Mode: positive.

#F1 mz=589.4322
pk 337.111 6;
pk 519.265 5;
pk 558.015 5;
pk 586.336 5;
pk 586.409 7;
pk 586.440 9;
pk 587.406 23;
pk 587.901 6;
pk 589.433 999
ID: Tentative composition C30H62NaO9+. Another ion of the same compound would help confirm this. Eluted at 8.1 min.

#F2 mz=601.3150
pk 179.068 106 <C8H12NaO3+>;
pk 259.035 150;
pk 315.099 350;
pk 316.102 53;
pk 471.178 88 <C20H33NaO9P+>;
pk 499.247 103;
pk 527.243 159 <C24H41NaO9P+ (C4H10O lost)>;
pk 545.252 159 <C24H43NaO10P+ (C4H8 lost)>;
pk 546.252 47;
pk 601.315 999 <precursor>
ID: C28H51NaO10P+; most likely C28H51O10P as [M+Na]+. No structure assigned. This scan alone may not settle the call. Estimated probability 0.75. Eluted at 8.2 min.

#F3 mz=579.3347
pk 162.979 91 <C4H4O5P+>;
pk 180.990 466 <C4H6O6P+>;
pk 199.003 84;
pk 216.989 95 <C7H6O6P+>;
pk 235.001 311;
pk 237.053 111;
pk 244.986 153 <C8H6O7P+>;
pk 262.997 999;
pk 319.061 148;
pk 577.403 76
ID: Tentative composition C28H52O10P+. Another ion of the same compound would help confirm this. Estimated probability 0.78. Eluted at 8.2 min.

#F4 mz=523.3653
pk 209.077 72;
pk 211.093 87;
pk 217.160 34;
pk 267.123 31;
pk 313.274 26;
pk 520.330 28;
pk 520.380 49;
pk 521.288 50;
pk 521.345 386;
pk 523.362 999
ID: Tentative composition C28H52NaO7+. Eluted at 8.6 min.

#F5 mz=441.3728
pk 149.096 35 <C10H13O+>;
pk 177.166 36 <C13H21+>;
pk 189.163 36 <C14H21+>;
pk 233.191 50 <C16H25O+>;
pk 235.169 42 <C15H23O2+>;
pk 287.238 84 <C20H31O+>;
pk 438.345 32;
pk 438.507 45;
pk 439.354 37;
pk 441.373 999 <precursor>
ID: [M+H]+ of C30H48O2; probably 11-oxo-alpha-amyrin, CC1CCC2(C)CCC3(C)C(=CC(=O)C4C5(C)CCC(O)C(C)(C)C5CCC43C)C2C1C or a near isomer. Estimated probability 0.71. Eluted at 8.9 min.
Structure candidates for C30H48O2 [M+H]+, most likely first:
11-oxo-alpha-amyrin, CC1CCC2(C)CCC3(C)C(=CC(=O)C4C5(C)CCC(O)C(C)(C)C5CCC43C)C2C1C, p=0.34
11-oxo-beta-amyrin, CC1(C)CCC2(C)CCC3(C)C(=CC(=O)C4C5(C)CCC(O)C(C)(C)C5CCC43C)C2C1, p=0.16
not listed, p=0.50

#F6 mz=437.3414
pk 109.102 59 <C8H13+>;
pk 133.101 50 <C10H13+>;
pk 149.098 63 <C10H13O+>;
pk 149.133 50 <C11H17+>;
pk 161.132 49 <C12H17+>;
pk 177.164 62 <C13H21+>;
pk 189.163 72 <C14H21+>;
pk 287.237 181 <C20H31O+>;
pk 423.367 80;
pk 437.343 999 <precursor>
ID: Tentative composition C30H45O2+. Estimated probability 0.82. Eluted at 8.9 min.

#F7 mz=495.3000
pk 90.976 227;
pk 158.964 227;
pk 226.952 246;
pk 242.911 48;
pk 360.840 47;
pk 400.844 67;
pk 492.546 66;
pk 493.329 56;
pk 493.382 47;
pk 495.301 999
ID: Composition C29H45NaO3P+; not identified further. Another ion of the same compound would help confirm this. Eluted at 9.3 min.

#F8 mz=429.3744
pk 90.976 193;
pk 95.086 73 <C7H11+>;
pk 158.963 265;
pk 159.118 89 <C12H15+>;
pk 173.133 60 <C13H17+>;
pk 175.113 87 <C12H15O+>;
pk 226.952 170;
pk 393.355 88 <C29H45+ (2 H2O lost)>;
pk 411.365 192 <C29H47O+ (H2O lost)>;
pk 429.373 999 <precursor>
ID: Composition C29H49O2+; not identified further. Estimated probability 0.99. Eluted at 9.4 min.

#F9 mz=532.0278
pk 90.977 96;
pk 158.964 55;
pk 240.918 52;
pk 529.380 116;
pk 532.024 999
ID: Reads as inorganic or metal-containing ion. Estimated probability 0.80. Eluted at 9.6 min.

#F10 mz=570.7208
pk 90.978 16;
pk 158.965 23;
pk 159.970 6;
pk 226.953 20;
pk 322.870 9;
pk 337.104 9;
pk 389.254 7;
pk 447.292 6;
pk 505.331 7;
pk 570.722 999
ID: Reads as inorganic or metal-containing ion. Estimated probability 0.80. Eluted at 10.0 min.

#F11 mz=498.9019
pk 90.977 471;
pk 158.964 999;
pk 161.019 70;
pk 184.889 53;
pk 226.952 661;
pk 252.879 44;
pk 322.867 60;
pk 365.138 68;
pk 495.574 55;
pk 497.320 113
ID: Reads as salt cluster ion (C7H3O10F6Na6+). Estimated probability 0.96. Eluted at 10.1 min.

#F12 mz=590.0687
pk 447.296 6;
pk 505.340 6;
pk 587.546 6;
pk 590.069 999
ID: Reads as inorganic or metal-containing ion. This scan alone may not settle the call. Estimated probability 0.78. Eluted at 10.2 min.

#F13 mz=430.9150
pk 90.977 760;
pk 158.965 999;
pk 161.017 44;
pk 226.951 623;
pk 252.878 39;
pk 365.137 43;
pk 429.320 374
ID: Reads as inorganic or metal-containing ion. Estimated probability 0.80. Eluted at 10.2 min.

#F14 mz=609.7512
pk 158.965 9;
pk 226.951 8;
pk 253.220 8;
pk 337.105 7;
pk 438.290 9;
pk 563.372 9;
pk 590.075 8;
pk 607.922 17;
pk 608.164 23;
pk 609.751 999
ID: Reads as inorganic or metal-containing ion. This scan alone may not settle the call. Estimated probability 0.77. Eluted at 10.4 min.

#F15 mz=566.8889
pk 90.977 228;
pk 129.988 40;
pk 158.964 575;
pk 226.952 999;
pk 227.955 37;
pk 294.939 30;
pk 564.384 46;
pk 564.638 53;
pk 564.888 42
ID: Reads as inorganic or metal-containing ion. Estimated probability 0.80. Eluted at 10.6 min.

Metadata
Sample origin: Homo sapiens
Mass spectrometer: impact
Extract: methanol-water (1:1)
Material: feces
Clinical group: type 1 diabetes
Method: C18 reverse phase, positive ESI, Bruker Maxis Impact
Dataset: SEED Grants - - Fecal
Keywords: GNPS, SEED Grants, Metabolomics, Fecal
